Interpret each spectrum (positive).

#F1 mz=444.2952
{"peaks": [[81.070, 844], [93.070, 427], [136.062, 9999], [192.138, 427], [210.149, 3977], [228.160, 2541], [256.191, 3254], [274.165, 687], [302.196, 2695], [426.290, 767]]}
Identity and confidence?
C23H42NO7+; most likely C23H41NO7 as [M+H]+. No structure assigned. Observed at 9.6 min.
Peak formulas, by exact mass: m/z 81.070 C6H9+; m/z 93.070 C7H9+; m/z 192.138 C12H18NO+; m/z 210.149 C12H20NO2+; m/z 228.160 C12H22NO3+; m/z 256.191 C14H26NO3+; m/z 274.165 C13H24NO5+; m/z 302.196 C15H28NO5+

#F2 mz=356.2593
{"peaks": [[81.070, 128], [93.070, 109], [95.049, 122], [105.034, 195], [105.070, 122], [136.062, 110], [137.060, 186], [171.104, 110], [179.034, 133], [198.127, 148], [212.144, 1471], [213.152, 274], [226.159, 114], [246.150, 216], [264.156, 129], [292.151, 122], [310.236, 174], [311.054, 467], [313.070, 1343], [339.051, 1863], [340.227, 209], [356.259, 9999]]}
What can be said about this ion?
Low-mass fragments fit 136.062 C5H6N5+, 105.070 C8H9+, 93.070 C7H9+, 81.070 C6H9+. Observed at 9.5 min.

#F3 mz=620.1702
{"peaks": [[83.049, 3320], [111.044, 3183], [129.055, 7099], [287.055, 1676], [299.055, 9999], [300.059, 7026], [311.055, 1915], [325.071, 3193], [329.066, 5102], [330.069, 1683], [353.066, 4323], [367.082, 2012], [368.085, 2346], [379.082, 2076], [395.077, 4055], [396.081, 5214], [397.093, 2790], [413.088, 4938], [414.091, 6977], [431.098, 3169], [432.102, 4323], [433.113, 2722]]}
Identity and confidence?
C29H31O15+; most likely C29H30O15 as [M+H]+. No structure assigned. Likely class: Flavonoids. The selected precursor is its M+1 isotope peak. Observed at 9.2 min.

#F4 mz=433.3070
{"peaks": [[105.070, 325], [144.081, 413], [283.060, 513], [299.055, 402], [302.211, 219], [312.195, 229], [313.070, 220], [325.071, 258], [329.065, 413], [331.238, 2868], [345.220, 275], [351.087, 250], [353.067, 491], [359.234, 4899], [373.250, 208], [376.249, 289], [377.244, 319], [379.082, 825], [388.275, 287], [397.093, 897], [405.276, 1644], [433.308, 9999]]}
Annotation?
Neutral losses: C2H4 to 405.276. Low-mass fragments fit 144.081 C10H10N+, 105.070 C8H9+. Tentative formulas, best first: C25H41N2O4+ (score 0.17, explains 51%). Observed at 9.3 min.

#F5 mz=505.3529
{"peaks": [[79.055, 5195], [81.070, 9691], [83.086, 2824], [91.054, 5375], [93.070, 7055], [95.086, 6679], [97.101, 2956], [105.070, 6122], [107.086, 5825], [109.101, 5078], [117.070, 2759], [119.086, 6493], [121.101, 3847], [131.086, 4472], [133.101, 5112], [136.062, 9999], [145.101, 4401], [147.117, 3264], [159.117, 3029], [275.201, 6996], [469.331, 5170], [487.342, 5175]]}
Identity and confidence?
The ion is C30H49O6+. Observed at 9.7 min.
Peak formulas, by exact mass: m/z 79.055 C6H7+; m/z 81.070 C6H9+; m/z 83.086 C6H11+; m/z 91.054 C7H7+; m/z 93.070 C7H9+; m/z 95.086 C7H11+; m/z 97.101 C7H13+; m/z 105.070 C8H9+; m/z 107.086 C8H11+; m/z 109.101 C8H13+; m/z 117.070 C9H9+; m/z 119.086 C9H11+; m/z 121.101 C9H13+; m/z 131.086 C10H11+; m/z 133.101 C10H13+; m/z 145.101 C11H13+; m/z 147.117 C11H15+; m/z 159.117 C12H15+; m/z 275.201 C18H27O2+; m/z 469.331 C30H45O4+; m/z 487.342 C30H47O5+

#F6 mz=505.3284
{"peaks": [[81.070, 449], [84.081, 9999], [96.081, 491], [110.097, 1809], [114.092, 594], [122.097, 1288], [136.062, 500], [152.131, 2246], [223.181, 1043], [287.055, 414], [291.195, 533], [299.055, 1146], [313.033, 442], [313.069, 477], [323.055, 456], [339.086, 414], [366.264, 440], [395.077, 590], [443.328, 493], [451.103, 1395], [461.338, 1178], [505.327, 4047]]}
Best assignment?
Neutral losses: CO2 to 461.338. Low-mass fragments fit 122.097 C8H12N+, 114.092 C6H12NO+, 110.097 C7H12N+, 84.081 C5H10N+. Observed at 9.3 min.

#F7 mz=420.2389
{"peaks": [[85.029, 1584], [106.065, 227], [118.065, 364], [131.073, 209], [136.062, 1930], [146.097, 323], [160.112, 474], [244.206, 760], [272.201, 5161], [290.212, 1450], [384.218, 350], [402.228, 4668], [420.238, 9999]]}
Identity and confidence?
Best ion formula, uncertain: C23H34NO6+. Observed at 9.3 min.
Peak formulas, by exact mass: m/z 85.029 C4H5O2+; m/z 106.065 C7H8N+; m/z 118.065 C8H8N+; m/z 146.097 C10H12N+; m/z 160.112 C11H14N+; m/z 244.206 C17H26N+; m/z 272.201 C18H26NO+; m/z 290.212 C18H28NO2+; m/z 384.218 C23H30NO4+; m/z 402.228 C23H32NO5+; m/z 420.238 precursor

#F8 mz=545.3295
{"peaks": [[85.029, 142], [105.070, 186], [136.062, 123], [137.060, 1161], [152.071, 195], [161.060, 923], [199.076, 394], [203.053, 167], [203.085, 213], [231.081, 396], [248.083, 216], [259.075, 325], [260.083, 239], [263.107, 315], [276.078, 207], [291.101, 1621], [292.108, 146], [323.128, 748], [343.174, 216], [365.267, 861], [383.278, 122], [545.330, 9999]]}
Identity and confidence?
Neutral losses: C6H12O6 to 365.267. Low-mass fragments fit 152.071 C8H10NO2+, 136.062 C5H6N5+, 105.070 C8H9+, 85.029 C4H5O2+. Observed at 8.9 min.

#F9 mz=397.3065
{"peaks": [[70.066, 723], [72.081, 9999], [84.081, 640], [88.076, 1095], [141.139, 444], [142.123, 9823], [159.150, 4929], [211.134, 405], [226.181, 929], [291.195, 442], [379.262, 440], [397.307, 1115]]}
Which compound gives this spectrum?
C22H41N2O4+; most likely C22H40N2O4 as [M+H]+. No structure assigned. Observed at 8.3 min.
Peak formulas, by exact mass: m/z 70.066 C4H8N+; m/z 72.081 C4H10N+; m/z 84.081 C5H10N+; m/z 88.076 C4H10NO+; m/z 141.139 C8H17N2+; m/z 142.123 C8H16NO+; m/z 159.150 C8H19N2O+; m/z 211.134 C12H19O3+; m/z 226.181 C13H24NO2+; m/z 397.307 precursor

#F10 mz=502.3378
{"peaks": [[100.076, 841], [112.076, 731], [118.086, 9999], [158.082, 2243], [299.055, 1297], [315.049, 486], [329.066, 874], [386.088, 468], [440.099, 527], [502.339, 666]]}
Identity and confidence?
Best ion formula, uncertain: C26H48NO8+. Observed at 8.6 min.
Possible structures for C26H47NO8 [M+H]+ (probability): CCCCCCCC(=O)OC1C(O)OC(COC(=O)CCN(C)C)C1OC(=O)CCCCCCC, p=16%; not listed, p=84%
Peak formulas, by exact mass: m/z 100.076 C5H10NO+; m/z 112.076 C6H10NO+; m/z 118.086 C5H12NO2+; m/z 158.082 C7H12NO3+; m/z 502.339 precursor

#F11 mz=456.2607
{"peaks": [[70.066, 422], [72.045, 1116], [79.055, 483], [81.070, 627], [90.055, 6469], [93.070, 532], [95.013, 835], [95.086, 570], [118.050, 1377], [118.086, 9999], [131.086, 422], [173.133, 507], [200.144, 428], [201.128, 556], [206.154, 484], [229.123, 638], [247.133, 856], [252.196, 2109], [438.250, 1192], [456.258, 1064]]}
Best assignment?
Best ion formula, uncertain: C23H38NO8+. Observed at 9.1 min.
Peak formulas, by exact mass: m/z 70.066 C4H8N+; m/z 72.045 C3H6NO+; m/z 79.055 C6H7+; m/z 81.070 C6H9+; m/z 90.055 C3H8NO2+; m/z 93.070 C7H9+; m/z 95.013 C5H3O2+; m/z 95.086 C7H11+; m/z 118.050 C4H8NO3+; m/z 118.086 C5H12NO2+; m/z 131.086 C10H11+; m/z 173.133 C13H17+; m/z 200.144 C14H18N+; m/z 201.128 C14H17O+; m/z 206.154 C13H20NO+; m/z 229.123 C15H17O2+; m/z 247.133 C15H19O3+; m/z 252.196 C15H26NO2+; m/z 438.250 C23H36NO7+; m/z 456.258 precursor

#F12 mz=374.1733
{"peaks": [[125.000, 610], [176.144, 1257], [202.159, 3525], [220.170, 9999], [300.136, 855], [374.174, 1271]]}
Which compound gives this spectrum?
Tentative formulas, best first: C17H29NO6P+ (score 0.17, explains 100%). Observed at 8.4 min.

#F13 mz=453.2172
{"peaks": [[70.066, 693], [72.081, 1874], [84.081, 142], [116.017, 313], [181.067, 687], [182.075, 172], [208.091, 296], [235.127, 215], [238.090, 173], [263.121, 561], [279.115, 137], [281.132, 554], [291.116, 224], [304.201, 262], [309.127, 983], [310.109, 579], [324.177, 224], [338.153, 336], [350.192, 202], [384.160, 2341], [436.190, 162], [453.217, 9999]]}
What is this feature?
Tentative formulas, best first: C21H33N4O5S+ (score 0.51, explains 100%). Top candidate: [M+H]+ of C21H32N4O5S. If C21H33N4O5S+: peaks explained: 436.190 C21H30N3O5S+, 384.160 C17H26N3O5S+, 338.153 C16H24N3O3S+, 309.127 C15H21N2O3S+, 304.201 C17H26N3O2+, 291.116 C15H19N2O2S+, 281.132 C14H21N2O2S+, 263.121 C14H19N2OS+, 238.090 C12H16NO2S+, 235.127 C13H19N2S+, 208.091 C10H14N3S+, 182.075 C8H12N3S+, 116.017 C4H6NOS+, 84.081 C5H10N+, 72.081 C4H10N+, 70.066 C4H8N+. Observed at 8.3 min.

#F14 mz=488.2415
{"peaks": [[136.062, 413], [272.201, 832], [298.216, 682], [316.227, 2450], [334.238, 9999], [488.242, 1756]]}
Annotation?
Tentative formulas, best first: C23H39NO8P+ (score 0.68, explains 95%). If C23H39NO8P+: main product ions: 334.238 C20H32NO3+, 316.227 C20H30NO2+, 298.216 C20H28NO+, 272.201 C18H26NO+. Observed at 9.0 min.

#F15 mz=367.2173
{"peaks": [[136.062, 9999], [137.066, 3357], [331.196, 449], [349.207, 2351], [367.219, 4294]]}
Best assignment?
Neutral losses: H2O to 349.207. Low-mass fragments fit 136.062 C5H6N5+. Observed at 8.5 min.

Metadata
Source given for the study: Solanum lycopersicum
Mass spectrometer: Q Exactive
Preparation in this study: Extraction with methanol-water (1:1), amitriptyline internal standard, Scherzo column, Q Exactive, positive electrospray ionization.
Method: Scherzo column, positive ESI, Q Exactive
Material: soil
Extract: methanol-water (1:1)
Title: Tomato Endophyte Positive Mode
